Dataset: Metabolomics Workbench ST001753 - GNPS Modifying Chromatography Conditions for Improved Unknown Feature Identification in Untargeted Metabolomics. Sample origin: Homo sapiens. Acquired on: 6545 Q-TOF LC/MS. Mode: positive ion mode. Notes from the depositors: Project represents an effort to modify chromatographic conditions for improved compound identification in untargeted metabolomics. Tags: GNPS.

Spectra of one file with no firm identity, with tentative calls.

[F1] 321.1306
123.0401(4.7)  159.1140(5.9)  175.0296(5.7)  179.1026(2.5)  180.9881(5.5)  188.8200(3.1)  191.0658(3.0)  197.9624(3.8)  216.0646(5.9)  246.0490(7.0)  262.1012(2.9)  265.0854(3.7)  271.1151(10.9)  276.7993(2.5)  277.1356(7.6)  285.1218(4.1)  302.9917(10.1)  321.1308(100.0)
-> Ion formula probably C15H22NaO6+.

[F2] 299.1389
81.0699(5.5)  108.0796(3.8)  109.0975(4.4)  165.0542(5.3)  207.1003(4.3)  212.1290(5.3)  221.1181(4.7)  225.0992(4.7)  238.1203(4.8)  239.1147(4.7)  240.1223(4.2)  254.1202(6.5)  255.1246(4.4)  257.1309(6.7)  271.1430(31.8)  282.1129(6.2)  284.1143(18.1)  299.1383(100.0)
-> Ion formula probably C17H19N2O3+. Confidence 0.89.
Assigned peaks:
299.1383: precursor
284.1143: C16H16N2O3+•
282.1129: C17H16NO3+ loss of NH3
271.1430: C16H19N2O2+ loss of CO
255.1246: C16H17NO2+•
207.1003: C12H15O3+ loss of C5H4N2
165.0542: C9H9O3+
108.0796: C7H10N+
81.0699: C6H9+

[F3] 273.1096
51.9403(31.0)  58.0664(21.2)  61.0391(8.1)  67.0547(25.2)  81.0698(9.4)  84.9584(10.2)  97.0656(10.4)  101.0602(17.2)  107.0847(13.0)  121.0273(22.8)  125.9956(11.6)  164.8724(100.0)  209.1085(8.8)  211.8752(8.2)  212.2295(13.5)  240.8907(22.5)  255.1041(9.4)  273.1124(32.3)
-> By mass alone: 107.0847 C8H11+, 101.0602 C5H9O2+, 81.0698 C6H9+, 67.0547 C5H7+. No formula scored well. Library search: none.

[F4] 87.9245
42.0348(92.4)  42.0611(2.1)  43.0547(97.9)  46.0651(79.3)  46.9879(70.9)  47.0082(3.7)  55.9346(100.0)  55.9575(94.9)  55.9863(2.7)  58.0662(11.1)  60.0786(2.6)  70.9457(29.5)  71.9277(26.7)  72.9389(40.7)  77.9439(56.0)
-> No formula scored well. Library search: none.

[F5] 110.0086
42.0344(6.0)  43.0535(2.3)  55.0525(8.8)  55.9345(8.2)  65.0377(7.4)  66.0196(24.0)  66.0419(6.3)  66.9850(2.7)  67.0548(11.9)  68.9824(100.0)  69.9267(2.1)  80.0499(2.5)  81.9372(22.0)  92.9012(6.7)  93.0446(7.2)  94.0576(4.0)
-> Reads as inorganic or metal-containing ion. Confidence 0.80.

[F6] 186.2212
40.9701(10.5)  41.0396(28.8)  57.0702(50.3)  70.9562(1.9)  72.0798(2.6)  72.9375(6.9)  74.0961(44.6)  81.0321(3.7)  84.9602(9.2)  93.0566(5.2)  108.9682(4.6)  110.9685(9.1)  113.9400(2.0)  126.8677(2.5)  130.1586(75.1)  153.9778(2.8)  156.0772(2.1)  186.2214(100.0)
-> Ion formula probably C12H28N+. The call may need more than this one scan. Confidence 0.80.
Assigned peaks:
186.2214: precursor
130.1586: C8H20N+ loss of C4H8
74.0961: C4H12N+
57.0702: C4H9+

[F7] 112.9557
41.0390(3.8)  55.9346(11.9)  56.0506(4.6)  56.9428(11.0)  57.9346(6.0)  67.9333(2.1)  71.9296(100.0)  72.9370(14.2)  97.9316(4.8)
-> Reads as inorganic or metal-containing ion. Confidence 0.80.

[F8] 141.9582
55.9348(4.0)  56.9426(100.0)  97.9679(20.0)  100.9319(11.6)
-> Reads as inorganic or metal-containing ion. Confidence 0.80.

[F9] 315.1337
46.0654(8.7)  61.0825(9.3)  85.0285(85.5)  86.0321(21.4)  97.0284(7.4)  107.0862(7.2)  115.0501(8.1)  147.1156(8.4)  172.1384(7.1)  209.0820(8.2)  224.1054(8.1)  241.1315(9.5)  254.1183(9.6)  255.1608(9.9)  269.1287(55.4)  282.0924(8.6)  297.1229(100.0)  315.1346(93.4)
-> Ion C17H19N2O4+, likely [M+H]+ of C17H18N2O4; structure open. Confidence 0.80.
Assigned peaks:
315.1346: precursor
297.1229: C17H17N2O3+ loss of H2O
269.1287: C16H17N2O2+ loss of CH2O2
147.1156: C11H15+
115.0501: C4H7N2O2+
107.0862: C8H11+
97.0284: C5H5O2+
85.0285: C4H5O2+
46.0654: C2H8N+

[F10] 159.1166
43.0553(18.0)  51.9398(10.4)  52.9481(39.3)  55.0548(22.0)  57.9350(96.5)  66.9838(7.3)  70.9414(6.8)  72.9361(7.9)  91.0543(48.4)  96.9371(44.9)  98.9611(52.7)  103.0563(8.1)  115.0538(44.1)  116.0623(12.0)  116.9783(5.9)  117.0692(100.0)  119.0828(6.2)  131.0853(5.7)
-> Ion formula probably C12H15+. The call may need more than this one scan.

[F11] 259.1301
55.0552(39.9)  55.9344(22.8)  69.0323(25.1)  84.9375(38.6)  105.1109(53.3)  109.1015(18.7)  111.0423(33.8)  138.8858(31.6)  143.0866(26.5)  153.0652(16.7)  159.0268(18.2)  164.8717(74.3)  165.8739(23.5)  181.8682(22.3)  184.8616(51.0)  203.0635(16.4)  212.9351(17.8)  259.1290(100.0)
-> By mass alone: 153.0652 C7H9N2O2+, 109.1015 C8H13+. No formula scored well. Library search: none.

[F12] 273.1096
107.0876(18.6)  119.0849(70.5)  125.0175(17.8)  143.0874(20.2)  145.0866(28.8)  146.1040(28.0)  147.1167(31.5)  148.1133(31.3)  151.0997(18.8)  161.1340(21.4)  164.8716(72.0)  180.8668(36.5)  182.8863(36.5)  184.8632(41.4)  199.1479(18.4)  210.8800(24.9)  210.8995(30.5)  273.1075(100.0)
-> By mass alone: 147.1167 C11H15+, 119.0849 C9H11+. No formula scored well. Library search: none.

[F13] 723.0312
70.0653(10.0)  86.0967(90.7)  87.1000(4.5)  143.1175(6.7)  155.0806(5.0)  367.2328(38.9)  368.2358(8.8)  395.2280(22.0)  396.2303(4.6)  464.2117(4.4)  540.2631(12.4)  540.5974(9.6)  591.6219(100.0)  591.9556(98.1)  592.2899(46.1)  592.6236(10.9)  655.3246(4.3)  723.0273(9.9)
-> By mass alone: 143.1175 C7H15N2O+, 86.0967 C5H12N+, 70.0653 C4H8N+. No formula scored well. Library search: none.

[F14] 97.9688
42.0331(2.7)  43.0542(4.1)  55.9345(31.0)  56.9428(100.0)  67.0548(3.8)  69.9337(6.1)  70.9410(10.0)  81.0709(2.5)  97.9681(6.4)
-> Reads as inorganic or metal-containing ion. Confidence 0.80.

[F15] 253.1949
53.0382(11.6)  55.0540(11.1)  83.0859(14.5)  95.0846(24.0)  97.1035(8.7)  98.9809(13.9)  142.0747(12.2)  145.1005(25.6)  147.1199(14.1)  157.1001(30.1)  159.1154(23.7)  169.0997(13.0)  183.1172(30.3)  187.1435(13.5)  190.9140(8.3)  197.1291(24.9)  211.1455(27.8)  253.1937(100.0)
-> Ion formula probably C19H25+.

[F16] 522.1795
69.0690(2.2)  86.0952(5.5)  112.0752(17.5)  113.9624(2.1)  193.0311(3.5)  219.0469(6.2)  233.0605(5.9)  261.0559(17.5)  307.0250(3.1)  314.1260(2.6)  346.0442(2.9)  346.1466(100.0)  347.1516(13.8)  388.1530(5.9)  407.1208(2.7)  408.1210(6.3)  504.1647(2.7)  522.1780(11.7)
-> Ion formula probably C25H32NO9S+. Confidence 0.71.
Assigned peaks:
522.1780: precursor
388.1530: C24H22NO4+
346.1466: C19H24NO3S+
219.0469: C12H11O2S+
112.0752: C6H10NO+

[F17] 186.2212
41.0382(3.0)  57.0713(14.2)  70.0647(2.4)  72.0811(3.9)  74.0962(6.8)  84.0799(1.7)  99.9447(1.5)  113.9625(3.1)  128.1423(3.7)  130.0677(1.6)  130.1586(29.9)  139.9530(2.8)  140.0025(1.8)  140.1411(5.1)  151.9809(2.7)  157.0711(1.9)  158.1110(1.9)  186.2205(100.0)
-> Ion formula probably C12H28N+. The call may need more than this one scan. Confidence 0.84.
Assigned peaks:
186.2205: precursor
130.1586: C8H20N+ loss of C4H8
128.1423: C8H18N+ loss of C4H10
74.0962: C4H12N+
72.0811: C4H10N+
41.0382: C3H5+

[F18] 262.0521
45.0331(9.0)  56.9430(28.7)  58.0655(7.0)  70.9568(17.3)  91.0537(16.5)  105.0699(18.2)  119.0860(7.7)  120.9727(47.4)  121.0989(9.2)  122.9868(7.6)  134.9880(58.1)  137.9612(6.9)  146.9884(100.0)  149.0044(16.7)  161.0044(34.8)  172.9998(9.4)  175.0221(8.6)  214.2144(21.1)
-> Reads as iron adduct ion (FeC12H16NO2+). Confidence 0.82.

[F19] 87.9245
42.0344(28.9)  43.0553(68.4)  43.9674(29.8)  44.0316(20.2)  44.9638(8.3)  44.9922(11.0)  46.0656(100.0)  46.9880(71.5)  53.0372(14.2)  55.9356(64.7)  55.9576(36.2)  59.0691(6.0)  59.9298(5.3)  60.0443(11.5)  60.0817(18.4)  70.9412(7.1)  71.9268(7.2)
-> No formula scored well. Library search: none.

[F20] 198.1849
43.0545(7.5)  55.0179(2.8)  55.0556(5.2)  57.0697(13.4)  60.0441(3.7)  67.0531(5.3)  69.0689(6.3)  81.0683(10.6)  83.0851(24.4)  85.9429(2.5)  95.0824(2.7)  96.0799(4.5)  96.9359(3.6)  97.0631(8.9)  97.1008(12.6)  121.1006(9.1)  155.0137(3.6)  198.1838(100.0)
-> Ion C12H24NO+, likely [M+H]+ of C12H23NO; structure open. Confidence 0.86.
Assigned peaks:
198.1838: precursor
121.1006: C9H13+ loss of C3H11NO
97.1008: C7H13+
96.0799: C6H10N+
83.0851: C6H11+
69.0689: C5H9+
67.0531: C5H7+
60.0441: C2H6NO+
57.0697: C4H9+
55.0179: C3H3O+
43.0545: C3H7+
Chance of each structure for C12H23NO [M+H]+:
0.19 Azacyclotridecan-2-one, O=C1CCCCCCCCCCCN1
0.07 N-Octyl-2-pyrrolidone, CCCCCCCCN1CCCC1=O
0.74 not listed

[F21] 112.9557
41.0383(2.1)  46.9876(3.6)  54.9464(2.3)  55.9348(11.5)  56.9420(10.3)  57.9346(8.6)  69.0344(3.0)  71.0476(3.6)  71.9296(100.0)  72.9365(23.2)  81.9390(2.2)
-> Reads as inorganic or metal-containing ion. Confidence 0.80.

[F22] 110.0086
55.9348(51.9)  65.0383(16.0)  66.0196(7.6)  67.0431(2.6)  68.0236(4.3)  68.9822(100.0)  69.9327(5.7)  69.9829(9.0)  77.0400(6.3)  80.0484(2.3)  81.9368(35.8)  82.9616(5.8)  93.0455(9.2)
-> Reads as inorganic or metal-containing ion. Confidence 0.80.

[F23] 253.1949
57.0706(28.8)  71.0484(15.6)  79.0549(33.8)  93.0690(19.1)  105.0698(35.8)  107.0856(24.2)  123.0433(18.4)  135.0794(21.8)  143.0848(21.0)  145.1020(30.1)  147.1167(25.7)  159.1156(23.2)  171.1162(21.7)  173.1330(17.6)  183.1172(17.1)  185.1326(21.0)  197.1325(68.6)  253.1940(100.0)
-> Ion formula probably C19H25+. Confidence 0.64.
Assigned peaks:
253.1940: precursor
197.1325: C15H17+ loss of C4H8
185.1326: C14H17+ loss of C5H8
183.1172: C14H15+ loss of C5H10
173.1330: C13H17+ loss of C6H8
171.1162: C13H15+ loss of C6H10
159.1156: C12H15+ loss of C7H10
147.1167: C11H15+
143.0848: C11H11+
107.0856: C8H11+
105.0698: C8H9+
93.0690: C7H9+
79.0549: C6H7+
57.0706: C4H9+

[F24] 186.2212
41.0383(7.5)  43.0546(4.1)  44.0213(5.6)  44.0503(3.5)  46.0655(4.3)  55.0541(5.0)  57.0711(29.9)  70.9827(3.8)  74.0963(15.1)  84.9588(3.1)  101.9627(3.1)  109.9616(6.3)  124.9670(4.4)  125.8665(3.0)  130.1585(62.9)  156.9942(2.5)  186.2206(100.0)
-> Ion formula probably C12H28N+. The call may need more than this one scan. Confidence 0.79.
Assigned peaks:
186.2206: precursor
130.1585: C8H20N+ loss of C4H8
74.0963: C4H12N+
55.0541: C4H7+
46.0655: C2H8N+
44.0503: C2H6N+
43.0546: C3H7+
41.0383: C3H5+

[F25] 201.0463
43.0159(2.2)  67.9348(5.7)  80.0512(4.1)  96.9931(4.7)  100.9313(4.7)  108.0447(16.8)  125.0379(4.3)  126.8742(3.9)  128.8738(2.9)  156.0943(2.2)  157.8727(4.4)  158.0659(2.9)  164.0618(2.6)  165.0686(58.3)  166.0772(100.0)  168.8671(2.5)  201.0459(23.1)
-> Ion formula probably C13H10Cl+. The call may need more than this one scan. Confidence 0.84.
Assigned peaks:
201.0459: precursor
166.0772: C13H10+•
165.0686: C13H9+ loss of HCl
Chance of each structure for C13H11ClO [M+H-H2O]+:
0.29 4-Chlorobenzhydrol, OC(c1ccccc1)c1ccc(Cl)cc1
0.16 (2-chlorophenyl)(phenyl)methanol, OC(c1ccccc1)c1ccccc1Cl
0.55 not listed
